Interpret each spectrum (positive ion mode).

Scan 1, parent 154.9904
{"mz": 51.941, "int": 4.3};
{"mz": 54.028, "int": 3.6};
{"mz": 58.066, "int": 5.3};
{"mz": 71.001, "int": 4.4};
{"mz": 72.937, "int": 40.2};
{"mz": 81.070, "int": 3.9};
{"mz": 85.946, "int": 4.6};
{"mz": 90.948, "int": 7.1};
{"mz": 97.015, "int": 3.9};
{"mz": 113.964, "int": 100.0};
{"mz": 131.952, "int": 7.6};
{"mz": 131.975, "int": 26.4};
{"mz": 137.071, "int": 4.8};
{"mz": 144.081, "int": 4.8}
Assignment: Reads as inorganic or metal-containing ion. (p = 0.80). Observed at 373 s.

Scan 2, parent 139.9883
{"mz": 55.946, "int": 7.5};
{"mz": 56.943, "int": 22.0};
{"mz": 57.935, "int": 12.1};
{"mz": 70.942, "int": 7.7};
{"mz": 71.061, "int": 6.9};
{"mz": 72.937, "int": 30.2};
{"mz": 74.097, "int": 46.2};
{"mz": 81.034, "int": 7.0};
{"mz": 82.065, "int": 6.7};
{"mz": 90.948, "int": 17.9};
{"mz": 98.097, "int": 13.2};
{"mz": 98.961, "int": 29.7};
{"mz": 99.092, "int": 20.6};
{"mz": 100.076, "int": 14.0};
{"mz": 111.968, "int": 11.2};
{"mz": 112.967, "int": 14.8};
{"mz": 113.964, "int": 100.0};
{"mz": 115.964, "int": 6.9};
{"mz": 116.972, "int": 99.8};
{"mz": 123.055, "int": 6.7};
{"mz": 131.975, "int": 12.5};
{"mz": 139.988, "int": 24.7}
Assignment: Reads as inorganic or metal-containing ion. (p = 0.80). Observed at 370 s.

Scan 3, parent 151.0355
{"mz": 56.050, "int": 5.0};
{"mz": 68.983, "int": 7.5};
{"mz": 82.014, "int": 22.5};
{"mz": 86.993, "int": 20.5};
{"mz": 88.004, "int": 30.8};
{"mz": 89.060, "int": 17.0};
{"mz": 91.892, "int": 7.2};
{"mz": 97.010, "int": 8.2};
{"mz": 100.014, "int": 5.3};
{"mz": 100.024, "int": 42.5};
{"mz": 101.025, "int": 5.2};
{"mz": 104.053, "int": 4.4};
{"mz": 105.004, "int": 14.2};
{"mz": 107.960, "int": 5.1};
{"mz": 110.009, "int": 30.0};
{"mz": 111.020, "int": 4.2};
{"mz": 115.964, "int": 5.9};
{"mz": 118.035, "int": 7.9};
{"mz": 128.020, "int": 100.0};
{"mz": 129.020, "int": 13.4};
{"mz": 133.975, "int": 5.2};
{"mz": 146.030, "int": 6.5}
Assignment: Probably not a sample metabolite as such: magnesium adduct ion, MgC5H7N2O2+. This scan alone may not settle the call. (p = 0.77). Observed at 369 s.

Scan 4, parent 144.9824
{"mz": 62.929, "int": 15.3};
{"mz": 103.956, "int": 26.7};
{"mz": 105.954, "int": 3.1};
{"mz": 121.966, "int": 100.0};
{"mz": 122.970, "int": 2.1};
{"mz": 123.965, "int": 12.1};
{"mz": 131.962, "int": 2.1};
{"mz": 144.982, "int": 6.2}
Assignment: Reads as inorganic or metal-containing ion. (p = 0.80). Observed at 367 s.

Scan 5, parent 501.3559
{"mz": 67.055, "int": 9.4} = C5H7+;
{"mz": 69.034, "int": 5.5} = C4H5O+;
{"mz": 69.070, "int": 5.7} = C5H9+;
{"mz": 81.070, "int": 9.9} = C6H9+;
{"mz": 91.890, "int": 6.5};
{"mz": 91.893, "int": 5.0};
{"mz": 93.070, "int": 8.8} = C7H9+;
{"mz": 95.086, "int": 8.5} = C7H11+;
{"mz": 105.070, "int": 18.8} = C8H9+;
{"mz": 109.102, "int": 5.7} = C8H13+;
{"mz": 111.081, "int": 10.1} = C7H11O+;
{"mz": 133.102, "int": 53.4} = C10H13+;
{"mz": 149.096, "int": 17.0} = C10H13O+;
{"mz": 153.091, "int": 7.5} = C9H13O2+;
{"mz": 165.091, "int": 5.8} = C10H13O2+;
{"mz": 171.102, "int": 9.4} = C9H15O3+;
{"mz": 189.112, "int": 8.4} = C9H17O4+;
{"mz": 201.052, "int": 22.9} = C10H10NaO3+;
{"mz": 223.169, "int": 8.9} = C14H23O2+;
{"mz": 432.251, "int": 5.3};
{"mz": 435.230, "int": 7.9};
{"mz": 501.355, "int": 100.0} = C29H50NaO5+ precursor
Assignment: C29H50NaO5+; most likely C29H50O5 as [M+Na]+. No structure assigned. Another ion of the same compound would help confirm this. (p = 0.70). Observed at 371 s.

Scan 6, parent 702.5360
{"mz": 57.034, "int": 3.5};
{"mz": 59.050, "int": 16.9} = C3H7O+;
{"mz": 72.963, "int": 2.5};
{"mz": 87.044, "int": 9.7} = C4H7O2+;
{"mz": 89.060, "int": 100.0} = C4H9O2+;
{"mz": 90.063, "int": 3.1};
{"mz": 90.977, "int": 7.6};
{"mz": 97.899, "int": 2.8};
{"mz": 117.091, "int": 3.8};
{"mz": 123.996, "int": 2.6};
{"mz": 131.071, "int": 6.7} = C6H11O3+;
{"mz": 133.086, "int": 58.2} = C6H13O3+;
{"mz": 134.089, "int": 3.3};
{"mz": 142.892, "int": 2.7};
{"mz": 149.916, "int": 2.7};
{"mz": 158.964, "int": 7.4};
{"mz": 175.097, "int": 3.2};
{"mz": 177.112, "int": 9.9} = C8H17O4+;
{"mz": 221.138, "int": 3.5};
{"mz": 226.951, "int": 13.8};
{"mz": 605.256, "int": 2.6};
{"mz": 646.975, "int": 2.9}
Assignment: [M+NH4]+ of C35H72O12; a weak lead is CCCCCCCCCCCCCOCCOCCOCCOCCOCCOCCOCCOCCOCCOCCOCCO or something close to it. Class: Organooxygen compounds. (p = 0.58). Observed at 369 s.
Ranked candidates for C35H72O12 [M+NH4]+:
  CCCCCCCCCCCCCOCCOCCOCCOCCOCCOCCOCCOCCOCCOCCOCCO 58%
  something else 42%

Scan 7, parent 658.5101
{"mz": 59.050, "int": 2.0};
{"mz": 87.044, "int": 6.9} = C4H7O2+;
{"mz": 89.060, "int": 100.0} = C4H9O2+;
{"mz": 90.063, "int": 2.8};
{"mz": 131.071, "int": 2.8};
{"mz": 133.086, "int": 57.0} = C6H13O3+;
{"mz": 134.090, "int": 2.6};
{"mz": 175.097, "int": 2.2};
{"mz": 177.113, "int": 10.3} = C8H17O4+;
{"mz": 221.139, "int": 2.0};
{"mz": 459.281, "int": 3.6}
Assignment: C33H72NO11+; most likely C33H68O11 as [M+NH4]+. No structure assigned. Class: Organooxygen compounds. (p = 0.78). Observed at 369 s.
Ranked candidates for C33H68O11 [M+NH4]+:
  C13-Alcohol-10-ethoxylate, CCCCCCCCCCCCCOCCOCCOCCOCCOCCOCCOCCOCCOCCOCCO 23%
  CCCCCCCCCCCC(C)OCCOCCOCCOCCOCCOCCOCCOCCOCCOCCO 20%
  CC(C)CCCCCCCCCCOCCOCCOCCOCCOCCOCCOCCOCCOCCOCCO 5%
  something else 52%

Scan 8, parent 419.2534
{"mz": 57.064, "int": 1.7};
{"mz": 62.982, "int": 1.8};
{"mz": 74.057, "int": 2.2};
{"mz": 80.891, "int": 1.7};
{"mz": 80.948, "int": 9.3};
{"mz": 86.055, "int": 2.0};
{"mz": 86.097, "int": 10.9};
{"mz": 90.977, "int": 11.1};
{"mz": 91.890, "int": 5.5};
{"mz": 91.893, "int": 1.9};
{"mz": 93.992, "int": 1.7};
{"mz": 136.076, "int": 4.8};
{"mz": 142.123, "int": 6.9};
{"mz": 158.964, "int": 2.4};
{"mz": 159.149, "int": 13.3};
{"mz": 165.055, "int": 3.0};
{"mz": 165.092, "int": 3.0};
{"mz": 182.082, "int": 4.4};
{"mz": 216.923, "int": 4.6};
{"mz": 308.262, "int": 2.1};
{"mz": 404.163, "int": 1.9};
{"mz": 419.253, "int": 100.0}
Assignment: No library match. No confident formula. Low-mass fragments fit 165.092 C10H13O2+, 159.149 C8H19N2O+, 142.123 C8H16NO+, 136.076 C8H10NO+, 86.097 C5H12N+. Often a marker: 136.076 (tyrosine immonium), 86.097 (leucine or isoleucine immonium); isomers are possible. Observed at 372 s.

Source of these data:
Organism: Homo sapiens
Acquired on: Q Exactive
Study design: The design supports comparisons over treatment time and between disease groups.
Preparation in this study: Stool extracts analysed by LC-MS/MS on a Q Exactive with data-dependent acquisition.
Clinical group: Crohn's disease
Time: week 6
Material: feces
Title: Untargeted Metabolomics Samples UCSD
Repository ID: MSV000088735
